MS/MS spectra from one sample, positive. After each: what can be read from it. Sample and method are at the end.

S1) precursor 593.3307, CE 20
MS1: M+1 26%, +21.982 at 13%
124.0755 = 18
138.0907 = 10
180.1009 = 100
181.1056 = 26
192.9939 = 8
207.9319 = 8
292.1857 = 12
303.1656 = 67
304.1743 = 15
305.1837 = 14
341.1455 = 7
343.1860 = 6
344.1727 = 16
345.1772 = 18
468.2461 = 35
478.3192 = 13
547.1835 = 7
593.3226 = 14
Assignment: [M+H]+ of C33H44N4O6; best candidate, uncertain: Urobilinogen, CCC1=C(C)C(Cc2[nH]c(Cc3[nH]c(CC4NC(=O)C(C)=C4CC)c(C)c3CCC(=O)O)c(CCC(=O)O)c2C)NC1=O. Likely class: Tetrapyrroles and derivatives. RT = 741 s.
Structure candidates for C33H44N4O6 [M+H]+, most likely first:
  Urobilinogen, CCC1=C(C)C(Cc2[nH]c(Cc3[nH]c(CC4NC(=O)C(C)=C4CC)c(C)c3CCC(=O)O)c(CCC(=O)O)c2C)NC1=O: 0.61
  CCC1=C(C)C(Cc2[nH]c(Cc3[nH]c(CC4NC(=O)C(CC)=C4C)c(C)c3CCC(=O)O)c(CCC(=O)O)c2C)NC1=O: 0.06
  something else: 0.33

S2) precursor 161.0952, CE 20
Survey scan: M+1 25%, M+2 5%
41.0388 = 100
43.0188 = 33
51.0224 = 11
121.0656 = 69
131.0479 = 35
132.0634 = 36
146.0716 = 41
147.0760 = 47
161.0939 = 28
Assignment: Ion formula probably C11H13O+. This spectrum alone may not be enough to confirm it. RT = 741 s

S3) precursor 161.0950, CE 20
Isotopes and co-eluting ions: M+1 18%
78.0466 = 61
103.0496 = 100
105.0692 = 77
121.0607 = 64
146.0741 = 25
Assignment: Ion formula probably C11H13O+. This spectrum alone may not be enough to confirm it. Some main peaks are unassigned, so the spectrum may be mixed. RT = 741 s

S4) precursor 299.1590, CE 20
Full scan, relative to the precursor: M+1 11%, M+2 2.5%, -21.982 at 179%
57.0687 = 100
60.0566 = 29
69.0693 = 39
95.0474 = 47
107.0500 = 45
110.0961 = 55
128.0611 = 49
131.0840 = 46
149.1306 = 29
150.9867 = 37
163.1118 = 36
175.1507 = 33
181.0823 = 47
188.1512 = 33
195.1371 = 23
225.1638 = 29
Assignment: Ion formula probably C17H24NaO3+. Another ion of the same compound would help confirm this. RT = 742 s

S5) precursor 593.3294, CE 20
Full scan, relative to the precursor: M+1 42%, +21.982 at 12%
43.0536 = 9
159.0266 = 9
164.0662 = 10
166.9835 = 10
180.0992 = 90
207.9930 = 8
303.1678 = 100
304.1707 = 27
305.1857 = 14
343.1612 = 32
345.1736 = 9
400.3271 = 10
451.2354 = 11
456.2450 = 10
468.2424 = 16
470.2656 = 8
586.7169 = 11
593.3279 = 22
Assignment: Composition C33H45N4O6+; not identified further. A better scan would help confirm this. RT = 742 s

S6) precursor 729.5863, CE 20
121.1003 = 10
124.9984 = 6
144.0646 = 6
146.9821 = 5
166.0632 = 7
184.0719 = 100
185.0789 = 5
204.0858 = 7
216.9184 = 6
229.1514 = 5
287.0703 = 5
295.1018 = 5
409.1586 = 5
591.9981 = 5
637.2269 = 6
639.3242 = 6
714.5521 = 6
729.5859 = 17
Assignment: C41H82N2O6P+; most likely C41H81N2O6P as [M+H]+. No structure assigned. Likely class: Sphingolipids. The spectrum may be mixed. RT = 742 s

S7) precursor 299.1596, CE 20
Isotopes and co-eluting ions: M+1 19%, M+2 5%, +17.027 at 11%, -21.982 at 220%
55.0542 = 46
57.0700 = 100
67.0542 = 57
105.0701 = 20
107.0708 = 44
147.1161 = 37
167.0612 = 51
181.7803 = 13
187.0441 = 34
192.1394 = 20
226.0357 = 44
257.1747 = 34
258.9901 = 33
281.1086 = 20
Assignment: Ion formula probably C17H24NaO3+. Another ion of the same compound would help confirm this. RT = 742 s

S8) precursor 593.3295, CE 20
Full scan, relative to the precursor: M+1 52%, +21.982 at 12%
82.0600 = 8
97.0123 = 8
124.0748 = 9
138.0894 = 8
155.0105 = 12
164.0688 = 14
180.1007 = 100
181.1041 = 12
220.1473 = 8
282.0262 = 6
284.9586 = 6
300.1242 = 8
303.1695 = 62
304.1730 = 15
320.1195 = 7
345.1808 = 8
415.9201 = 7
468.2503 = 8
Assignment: [M+H]+ of C33H44N4O6; best candidate, uncertain: Urobilinogen, CCC1=C(C)C(Cc2[nH]c(Cc3[nH]c(CC4NC(=O)C(C)=C4CC)c(C)c3CCC(=O)O)c(CCC(=O)O)c2C)NC1=O. Likely class: Tetrapyrroles and derivatives. RT = 743 s.
Structure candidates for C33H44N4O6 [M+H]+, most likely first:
  Urobilinogen, CCC1=C(C)C(Cc2[nH]c(Cc3[nH]c(CC4NC(=O)C(C)=C4CC)c(C)c3CCC(=O)O)c(CCC(=O)O)c2C)NC1=O: 0.59
  CCC1=C(C)C(Cc2[nH]c(Cc3[nH]c(CC4NC(=O)C(CC)=C4C)c(C)c3CCC(=O)O)c(CCC(=O)O)c2C)NC1=O: 0.06
  something else: 0.35

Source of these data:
Sample origin: Homo sapiens
MS platform: Bruker TIMS tof MS
Material: urine
Extract: FASP residue (concentrate)
Run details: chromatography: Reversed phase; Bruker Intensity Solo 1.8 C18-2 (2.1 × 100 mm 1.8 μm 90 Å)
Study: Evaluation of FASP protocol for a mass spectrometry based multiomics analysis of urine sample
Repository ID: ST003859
